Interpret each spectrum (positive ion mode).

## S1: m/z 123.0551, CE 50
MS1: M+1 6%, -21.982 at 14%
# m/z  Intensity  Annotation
76.094  4
80.049  26  C5H6N+
86.900  3
123.055  100  C6H7N2O+ (precursor)
Annotation?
C6H7N2O+; most likely C6H6N2O as [M+H]+. No structure assigned. Elutes at 4.1 min.
Possible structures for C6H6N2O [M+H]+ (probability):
0.43 Nicotinamide, NC(=O)c1cccnc1
0.09 Isonicotinamide, NC(=O)c1ccncc1
0.48 something else

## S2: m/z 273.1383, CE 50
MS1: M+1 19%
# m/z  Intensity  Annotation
53.971  22
106.066  27  C7H8N+
167.074  58  C12H9N+•
180.080  100  C13H10N+
181.091  28
260.244  22
273.138  34  C19H17N2+ (precursor)
What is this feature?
Composition C19H17N2+; not identified further. A better scan would help confirm this. Elutes at 4.2 min.

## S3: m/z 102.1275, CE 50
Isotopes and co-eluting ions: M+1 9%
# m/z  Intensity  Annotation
43.007  5
58.065  9  C3H8N+
60.010  5
74.096  14  C4H12N+
102.128  100  C6H16N+ (precursor)
Which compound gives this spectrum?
C6H16N+; most likely C6H15N as [M+H]+. No structure assigned. Likely class: Organonitrogen compounds. Elutes at 4.1 min.
Possible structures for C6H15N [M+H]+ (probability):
0.41 Triethylamine, CCN(CC)CC
0.19 hexylamine, CCCCCCN
0.06 methanidyl(pentan-2-yl)azanium, [CH2-][NH2+]C(C)CCC
0.34 something else

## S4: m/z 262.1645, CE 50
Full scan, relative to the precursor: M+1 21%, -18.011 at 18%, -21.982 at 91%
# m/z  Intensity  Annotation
71.960  16
85.028  100  C4H5O2+
94.855  16
229.860  22
239.023  18
Best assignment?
Tentative composition C12H24NO5+. Elutes at 4.1 min.

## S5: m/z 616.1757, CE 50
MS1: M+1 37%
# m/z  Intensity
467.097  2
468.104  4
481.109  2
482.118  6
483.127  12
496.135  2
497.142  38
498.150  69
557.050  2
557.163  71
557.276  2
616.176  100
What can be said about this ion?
Tentative formulas, best first: C28H30N3O13+ (score 0.08, explains 90%). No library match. Elutes at 4.2 min.

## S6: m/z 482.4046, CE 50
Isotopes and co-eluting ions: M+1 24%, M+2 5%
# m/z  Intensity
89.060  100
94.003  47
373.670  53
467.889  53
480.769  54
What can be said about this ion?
Tentative composition C25H56NO7+. A better scan would help confirm this. Much of the strong signal is not assigned to this ion. Elutes at 4.2 min.

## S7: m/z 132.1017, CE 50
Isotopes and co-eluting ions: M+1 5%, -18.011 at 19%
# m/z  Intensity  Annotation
40.009  6
44.049  9  C2H6N+
48.920  6
69.070  10  C5H9+
86.096  100  C5H12N+
88.075  7  C4H10NO+
132.102  9  C6H14NO2+ (precursor)
Best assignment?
[M+H]+ of C6H13NO2; probably Leucine, CC(C)CC(N)C(=O)O or a near isomer. Likely class: Carboxylic acids and derivatives. Elutes at 4.2 min.
Possible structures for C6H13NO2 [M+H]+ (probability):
0.81 Leucine, CC(C)CC(N)C(=O)O
0.19 something else

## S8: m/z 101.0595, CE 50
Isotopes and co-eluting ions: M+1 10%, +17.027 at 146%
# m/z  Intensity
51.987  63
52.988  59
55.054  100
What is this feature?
C5H9O2+; most likely C5H8O2 as [M+H]+. No structure assigned. Elutes at 4.2 min.

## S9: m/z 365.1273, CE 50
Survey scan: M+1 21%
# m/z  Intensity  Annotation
67.042  47
111.118  37
125.017  61  C5H5N2S+
133.038  37
154.964  33
262.065  100  C12H12N3O2S+
Annotation?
C16H21N4O4S+; most likely C16H20N4O4S as [M+H]+. No structure assigned. A better scan would help confirm this. Elutes at 4.2 min.
Possible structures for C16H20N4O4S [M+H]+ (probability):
0.22 Hydroxytorasemide, CC(C)NC(=O)NS(=O)(=O)c1cnccc1Nc1cccc(CO)c1
0.15 4'-hydroxy torasemide, Cc1cc(Nc2ccncc2S(=O)(=O)NC(=O)NC(C)C)ccc1O
0.63 something else

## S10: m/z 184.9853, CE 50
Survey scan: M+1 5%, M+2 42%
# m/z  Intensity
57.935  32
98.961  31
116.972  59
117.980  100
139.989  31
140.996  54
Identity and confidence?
Likely inorganic or metal-containing ion. Elutes at 4.2 min.

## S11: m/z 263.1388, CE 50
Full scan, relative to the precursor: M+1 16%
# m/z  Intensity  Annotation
74.916  56
130.065  100  C9H8N+
158.060  88  C10H8NO+
238.078  65
Best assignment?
Tentative composition C14H19N2O3+. Elutes at 4.1 min.

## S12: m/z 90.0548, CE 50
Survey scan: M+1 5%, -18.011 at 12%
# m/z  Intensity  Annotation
44.049  100  C2H6N+
60.891  13
72.081  65
What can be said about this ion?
C3H8NO2+; most likely C3H7NO2 as [M+H]+. No structure assigned. Elutes at 4.2 min.
Possible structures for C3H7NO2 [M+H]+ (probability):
0.14 Sarcosine, CNCC(=O)O
0.03 beta-Alanine, NCCC(=O)O
0.83 something else

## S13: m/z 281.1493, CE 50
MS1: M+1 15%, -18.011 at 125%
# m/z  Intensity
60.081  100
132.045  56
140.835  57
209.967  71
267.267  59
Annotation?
Tentative composition C14H21N2O4+. This ion alone may not settle the call. Elutes at 4.2 min.

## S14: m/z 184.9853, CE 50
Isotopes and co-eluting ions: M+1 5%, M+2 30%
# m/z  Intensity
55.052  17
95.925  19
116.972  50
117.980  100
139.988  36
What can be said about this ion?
Likely inorganic or metal-containing ion. Elutes at 4.1 min.

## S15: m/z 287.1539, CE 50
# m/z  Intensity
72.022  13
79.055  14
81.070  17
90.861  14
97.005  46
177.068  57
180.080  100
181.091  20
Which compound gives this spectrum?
Small ions: 81.070 C6H9+, 79.055 C6H7+. Formula: undetermined. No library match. The spectrum may be mixed. Elutes at 4.1 min.

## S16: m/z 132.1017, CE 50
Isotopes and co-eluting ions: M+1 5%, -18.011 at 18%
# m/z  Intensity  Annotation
43.956  6
86.096  100  C5H12N+
88.019  6
88.076  9  C4H10NO+
What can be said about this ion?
C6H14NO2+; most likely C6H13NO2 as [M+H]+. No structure assigned. Likely class: Carboxylic acids and derivatives. Elutes at 4.1 min.
Possible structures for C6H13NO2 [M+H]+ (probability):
0.21 Isoleucine, CCC(C)C(N)C(=O)O
0.04 Leucine, CC(C)CC(N)C(=O)O
0.75 something else

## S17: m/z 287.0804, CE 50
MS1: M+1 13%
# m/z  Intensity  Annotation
81.070  43  C6H9+
97.005  31  CH6O3P+
111.020  19  C2H8O3P+
177.068  74  C7H14O3P+
180.080  100
181.090  29
217.805  18
Best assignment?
Tentative composition C9H21O6P2+. Elutes at 4.1 min.
Possible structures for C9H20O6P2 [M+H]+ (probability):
0.38 CCC1(COP(C)(=O)OC)COP(C)(=O)OC1
0.62 something else

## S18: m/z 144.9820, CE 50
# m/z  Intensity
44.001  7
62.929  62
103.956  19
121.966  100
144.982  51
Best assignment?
Likely inorganic or metal-containing ion. Elutes at 4.1 min.

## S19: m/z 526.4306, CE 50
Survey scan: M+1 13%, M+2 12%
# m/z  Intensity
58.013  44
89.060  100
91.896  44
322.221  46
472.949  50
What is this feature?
Tentative composition C27H60NO8+. A better scan would help confirm this. Much of the strong signal is not assigned to this ion. Elutes at 4.2 min.

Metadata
Species: Homo sapiens (uninfected)
MS platform: Thermo Orbitrap Exploris 240
Sample: health: uninfected; time: 8 h; material: red blood cells; dose: 41 µM; chromatography: HILIC; Atlantis Premier BEH Z-HILIC (100 x 2.1mm, 1.7um)
Dataset: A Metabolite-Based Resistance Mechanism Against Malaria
